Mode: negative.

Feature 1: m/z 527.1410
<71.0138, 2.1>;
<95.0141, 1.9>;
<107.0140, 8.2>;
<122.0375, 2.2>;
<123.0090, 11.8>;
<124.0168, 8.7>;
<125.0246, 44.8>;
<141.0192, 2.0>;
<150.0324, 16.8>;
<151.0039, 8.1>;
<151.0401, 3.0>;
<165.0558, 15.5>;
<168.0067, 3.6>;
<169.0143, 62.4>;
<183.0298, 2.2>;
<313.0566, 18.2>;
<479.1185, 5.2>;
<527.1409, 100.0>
[M-H]- of C23H28O14; a weak lead is COc1cc(C(O)C(CO)OC2OC(COC(=O)c3cc(O)c(O)c(O)c3)C(O)C(O)C2O)ccc1O or something close to it. Collision energy 27.5.
Fragment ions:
124.0168 = C6H4O3-•
125.0246 = C6H5O3-
150.0324 = C8H6O3-•
151.0401 = C8H7O3-
165.0558 = C9H9O3-
169.0143 = C7H5O5-
313.0566 = C13H13O9-
479.1185 = C22H23O12-
527.1409 = C23H27O14- (precursor)

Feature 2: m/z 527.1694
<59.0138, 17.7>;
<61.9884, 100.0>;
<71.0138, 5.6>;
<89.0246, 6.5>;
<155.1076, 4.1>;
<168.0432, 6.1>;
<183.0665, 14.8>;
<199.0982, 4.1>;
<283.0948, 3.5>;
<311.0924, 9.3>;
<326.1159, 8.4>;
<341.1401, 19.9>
By mass alone: 89.0246 C3H5O3-, 71.0138 C3H3O2-, 59.0138 C2H3O2-. No formula scored well. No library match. Collision energy 27.5.

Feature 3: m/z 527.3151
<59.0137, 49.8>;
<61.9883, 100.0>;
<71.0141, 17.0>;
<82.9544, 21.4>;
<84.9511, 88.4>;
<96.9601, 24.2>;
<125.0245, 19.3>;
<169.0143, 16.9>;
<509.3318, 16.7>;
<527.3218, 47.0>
By mass alone: 125.0245 C6H5O3-, 71.0141 C3H3O2-, 59.0137 C2H3O2-. No formula scored well. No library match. Collision energy 27.5.

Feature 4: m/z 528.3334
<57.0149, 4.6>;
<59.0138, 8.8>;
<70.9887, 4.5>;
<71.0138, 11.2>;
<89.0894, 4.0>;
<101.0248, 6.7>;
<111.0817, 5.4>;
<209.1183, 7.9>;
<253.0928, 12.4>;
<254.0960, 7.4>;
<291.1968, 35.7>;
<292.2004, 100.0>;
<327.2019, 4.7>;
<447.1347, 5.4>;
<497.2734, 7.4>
By mass alone: 111.0817 C7H11O-, 101.0248 C4H5O3-, 71.0138 C3H3O2-, 59.0138 C2H3O2-. No formula scored well. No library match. Collision energy 27.5.

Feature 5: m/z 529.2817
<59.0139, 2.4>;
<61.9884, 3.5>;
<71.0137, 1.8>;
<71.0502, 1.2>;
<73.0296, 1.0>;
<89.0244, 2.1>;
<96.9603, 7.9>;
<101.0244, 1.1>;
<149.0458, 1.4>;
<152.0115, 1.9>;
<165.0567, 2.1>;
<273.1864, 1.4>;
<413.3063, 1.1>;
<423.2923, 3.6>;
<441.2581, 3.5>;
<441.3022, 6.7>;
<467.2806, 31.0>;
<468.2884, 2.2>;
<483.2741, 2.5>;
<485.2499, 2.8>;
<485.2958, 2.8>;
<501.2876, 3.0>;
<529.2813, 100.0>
Tentative composition C30H41O8-. Collision energy 27.5.
Fragment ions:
59.0139 = C2H3O2-
71.0137 = C3H3O2-
89.0244 = C3H5O3-
149.0458 = C5H9O5-
165.0567 = C9H9O3-
273.1864 = C18H25O2-
423.2923 = C28H39O3-
441.3022 = C28H41O4-
467.2806 = C29H39O5-
483.2741 = C29H39O6-
501.2876 = C29H41O7-
529.2813 = C30H41O8- (precursor)

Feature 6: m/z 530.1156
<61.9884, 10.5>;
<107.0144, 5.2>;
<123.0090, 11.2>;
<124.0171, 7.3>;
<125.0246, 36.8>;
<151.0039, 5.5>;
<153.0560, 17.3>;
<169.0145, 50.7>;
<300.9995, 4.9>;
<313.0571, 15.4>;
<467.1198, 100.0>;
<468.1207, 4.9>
By mass alone: 153.0560 C8H9O3-, 125.0246 C6H5O3-. No formula scored well. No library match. Collision energy 27.5.

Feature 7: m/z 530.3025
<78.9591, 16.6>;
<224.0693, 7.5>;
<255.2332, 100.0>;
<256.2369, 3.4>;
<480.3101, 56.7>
Likely the lipid LPC 16:0 (C24H50NO7P, [M+Cl]-). Collision energy 27.5.
Fragment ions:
255.2332 = C16H31O2-

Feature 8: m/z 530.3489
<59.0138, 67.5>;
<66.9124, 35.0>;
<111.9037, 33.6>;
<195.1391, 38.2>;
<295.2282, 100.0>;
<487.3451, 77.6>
Tentative composition C31H48NO6-. Collision energy 27.5.
Fragment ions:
59.0138 = C2H3O2-
195.1391 = C12H19O2-
295.2282 = C18H31O3-
487.3451 = C30H47O5-

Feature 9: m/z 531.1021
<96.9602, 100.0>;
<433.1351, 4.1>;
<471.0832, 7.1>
Reads as inorganic or metal-containing ion. Collision energy 27.5.

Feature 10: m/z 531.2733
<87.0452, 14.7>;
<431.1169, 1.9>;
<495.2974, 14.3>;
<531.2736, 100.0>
Tentative composition C27H44ClO8-. Collision energy 27.5.
Fragment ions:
87.0452 = C4H7O2-
495.2974 = C27H43O8-
531.2736 = C27H44ClO8- (precursor)
Chance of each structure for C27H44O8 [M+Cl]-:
0.24 Rhapontisterone, CC(C)C(O)CC(O)C(C)(O)C1CCC2(O)C3=CC(=O)C4CC(O)C(O)CC4(C)C3C(O)CC12C
0.76 not listed

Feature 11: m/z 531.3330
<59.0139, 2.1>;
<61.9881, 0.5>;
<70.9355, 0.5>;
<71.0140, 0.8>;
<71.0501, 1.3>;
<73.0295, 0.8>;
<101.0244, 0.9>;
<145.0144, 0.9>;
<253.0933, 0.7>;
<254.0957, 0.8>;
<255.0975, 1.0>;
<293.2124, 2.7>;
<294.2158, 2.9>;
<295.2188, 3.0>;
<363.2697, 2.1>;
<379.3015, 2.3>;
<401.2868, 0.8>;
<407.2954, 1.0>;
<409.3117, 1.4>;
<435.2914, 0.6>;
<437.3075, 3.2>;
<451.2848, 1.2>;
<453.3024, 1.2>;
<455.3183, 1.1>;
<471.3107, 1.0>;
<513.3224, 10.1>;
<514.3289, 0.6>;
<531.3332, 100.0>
[M-H]- of C31H48O7; a weak lead is COC(=O)C1(C)C(O)C(O)CC2(C)C1CCC1(C)C2CC=C2C3C(C(=O)O)(CCC(C)C3(C)O)CCC21C or something close to it. Collision energy 27.5.
Fragment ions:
59.0139 = C2H3O2-
71.0140 = C3H3O2-
71.0501 = C4H7O-
73.0295 = C3H5O2-
101.0244 = C4H5O3-
145.0144 = C5H5O5-
293.2124 = C18H29O3-
363.2697 = C26H35O-
379.3015 = C27H39O-
401.2868 = C29H37O-
407.2954 = C28H39O2-
409.3117 = C28H41O2-
435.2914 = C29H39O3-
437.3075 = C29H41O3-
451.2848 = C29H39O4-
453.3024 = C29H41O4-
455.3183 = C29H43O4-
471.3107 = C29H43O5-
513.3224 = C31H45O6-
531.3332 = C31H47O7- (precursor)
Chance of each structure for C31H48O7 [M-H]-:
0.19 COC(=O)C1(C)C(O)C(O)CC2(C)C1CCC1(C)C2CC=C2C3C(C(=O)O)(CCC(C)C3(C)O)CCC21C
0.81 not listed

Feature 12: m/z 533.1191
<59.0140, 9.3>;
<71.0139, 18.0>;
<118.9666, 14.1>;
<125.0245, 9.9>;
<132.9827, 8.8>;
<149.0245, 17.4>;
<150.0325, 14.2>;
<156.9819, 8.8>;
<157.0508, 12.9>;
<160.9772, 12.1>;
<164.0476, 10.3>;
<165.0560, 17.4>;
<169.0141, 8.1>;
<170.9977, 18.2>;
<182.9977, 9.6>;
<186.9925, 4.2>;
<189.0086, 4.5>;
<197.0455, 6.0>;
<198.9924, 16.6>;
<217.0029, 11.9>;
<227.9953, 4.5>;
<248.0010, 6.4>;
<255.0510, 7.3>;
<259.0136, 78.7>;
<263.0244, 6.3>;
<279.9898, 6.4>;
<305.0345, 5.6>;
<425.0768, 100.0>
By mass alone: 157.0508 C7H9O4-, 125.0245 C6H5O3-, 71.0139 C3H3O2-, 59.0140 C2H3O2-. Formula candidates: C19H25N4O12S- 0.40. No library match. Collision energy 27.5.

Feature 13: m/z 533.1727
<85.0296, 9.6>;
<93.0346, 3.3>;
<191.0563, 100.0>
Tentative composition C19H33O17-. Collision energy 27.5.
Fragment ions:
85.0296 = C4H5O2-
191.0563 = C7H11O6-

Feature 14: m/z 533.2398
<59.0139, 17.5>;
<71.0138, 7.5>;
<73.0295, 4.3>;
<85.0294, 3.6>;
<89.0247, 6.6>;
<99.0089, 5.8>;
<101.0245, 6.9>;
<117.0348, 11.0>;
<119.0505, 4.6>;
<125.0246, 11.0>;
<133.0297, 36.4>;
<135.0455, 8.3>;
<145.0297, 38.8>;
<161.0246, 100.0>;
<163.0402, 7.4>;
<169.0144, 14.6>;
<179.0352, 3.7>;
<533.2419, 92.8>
C28H37O10-; most likely C28H38O10 as [M-H]-. No structure assigned. Collision energy 27.5.
Fragment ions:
59.0139 = C2H3O2-
71.0138 = C3H3O2-
73.0295 = C3H5O2-
89.0247 = C3H5O3-
99.0089 = C4H3O3-
101.0245 = C4H5O3-
117.0348 = C8H5O-
119.0505 = C8H7O-
125.0246 = C6H5O3-
133.0297 = C8H5O2-
135.0455 = C8H7O2-
145.0297 = C9H5O2-
161.0246 = C9H5O3-
163.0402 = C9H7O3-
169.0144 = C7H5O5-
533.2419 = C28H37O10- (precursor)

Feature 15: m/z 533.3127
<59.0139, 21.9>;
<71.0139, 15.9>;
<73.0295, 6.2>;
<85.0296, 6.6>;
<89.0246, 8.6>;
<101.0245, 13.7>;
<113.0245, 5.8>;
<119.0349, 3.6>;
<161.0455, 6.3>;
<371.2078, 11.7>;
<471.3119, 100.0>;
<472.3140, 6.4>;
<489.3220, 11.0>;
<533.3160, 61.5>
Formula candidates: C30H45O8- 0.89. If right, neutral C30H46O8, [M-H]-. Assuming C30H45O8-: fragments: 489.3220 C29H45O6-, 471.3119 C29H43O5-, 371.2078 C19H31O7-, 161.0455 C6H9O5-, 113.0245 C5H5O3-, 101.0245 C4H5O3-, 89.0246 C3H5O3-, 85.0296 C4H5O2-, 73.0295 C3H5O2-, 71.0139 C3H3O2-, 59.0139 C2H3O2-. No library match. Collision energy 27.5.

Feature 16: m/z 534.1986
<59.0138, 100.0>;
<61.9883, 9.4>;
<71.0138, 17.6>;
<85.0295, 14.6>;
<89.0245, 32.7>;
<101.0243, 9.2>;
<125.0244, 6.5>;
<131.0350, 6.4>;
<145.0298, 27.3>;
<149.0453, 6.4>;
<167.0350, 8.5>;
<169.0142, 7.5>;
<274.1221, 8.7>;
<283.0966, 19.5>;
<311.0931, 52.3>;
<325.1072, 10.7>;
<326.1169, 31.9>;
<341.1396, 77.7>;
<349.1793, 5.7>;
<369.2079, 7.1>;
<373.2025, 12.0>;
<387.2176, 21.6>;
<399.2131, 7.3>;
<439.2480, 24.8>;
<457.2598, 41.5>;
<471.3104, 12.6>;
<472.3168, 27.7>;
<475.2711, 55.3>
Tentative composition C26H32NO11-. Collision energy 27.5.
Fragment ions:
59.0138 = C2H3O2-
71.0138 = C3H3O2-
85.0295 = C4H5O2-
89.0245 = C3H5O3-
101.0243 = C4H5O3-
125.0244 = C6H5O3-
131.0350 = C5H7O4-
145.0298 = C9H5O2-
149.0453 = C5H9O5-
167.0350 = C8H7O4-
169.0142 = C7H5O5-
311.0931 = C18H15O5-
326.1169 = C19H18O5-•
341.1396 = C20H21O5-
369.2079 = C23H29O4-
373.2025 = C22H29O5-
387.2176 = C23H31O5-

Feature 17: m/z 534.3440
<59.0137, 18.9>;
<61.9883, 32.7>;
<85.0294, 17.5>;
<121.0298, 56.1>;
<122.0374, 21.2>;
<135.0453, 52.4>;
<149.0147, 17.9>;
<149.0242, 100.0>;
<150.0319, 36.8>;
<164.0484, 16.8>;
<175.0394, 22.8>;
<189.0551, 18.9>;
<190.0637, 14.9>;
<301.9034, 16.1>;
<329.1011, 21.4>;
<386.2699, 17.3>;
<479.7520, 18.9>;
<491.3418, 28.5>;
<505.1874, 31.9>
By mass alone: 85.0294 C4H5O2-, 59.0137 C2H3O2-. No formula scored well. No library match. Collision energy 27.5.

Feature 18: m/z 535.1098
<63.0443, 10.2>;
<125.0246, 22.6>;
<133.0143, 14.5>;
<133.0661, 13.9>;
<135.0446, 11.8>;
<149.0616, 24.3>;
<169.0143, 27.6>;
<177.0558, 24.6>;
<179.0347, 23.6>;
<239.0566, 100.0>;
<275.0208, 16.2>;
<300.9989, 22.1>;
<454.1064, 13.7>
Tentative composition C24H23O14-. Collision energy 27.5.
Fragment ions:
63.0443 = C2H7O2-
125.0246 = C6H5O3-
133.0143 = C4H5O5-
133.0661 = C9H9O-
135.0446 = C8H7O2-
149.0616 = C9H9O2-
169.0143 = C7H5O5-
177.0558 = C10H9O3-
179.0347 = C9H7O4-
239.0566 = C11H11O6-
275.0208 = C13H7O7-

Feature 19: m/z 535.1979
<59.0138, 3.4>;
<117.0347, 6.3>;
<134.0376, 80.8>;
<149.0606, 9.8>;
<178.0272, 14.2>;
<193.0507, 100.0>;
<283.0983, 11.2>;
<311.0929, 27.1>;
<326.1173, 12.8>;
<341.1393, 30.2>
Tentative composition C30H31O9-. Collision energy 27.5.
Fragment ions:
117.0347 = C8H5O-
134.0376 = C8H6O2-•
149.0606 = C9H9O2-
178.0272 = C9H6O4-•
193.0507 = C10H9O4-
283.0983 = C17H15O4-
311.0929 = C18H15O5-
326.1173 = C19H18O5-•
341.1393 = C20H21O5-

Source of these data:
Source given for the study: Stachyurus yunnanensis
MS platform: Q Exactive
Project: Reference metabolome of Stachyurus yunnanensis, several tissues, redundant spectra removed
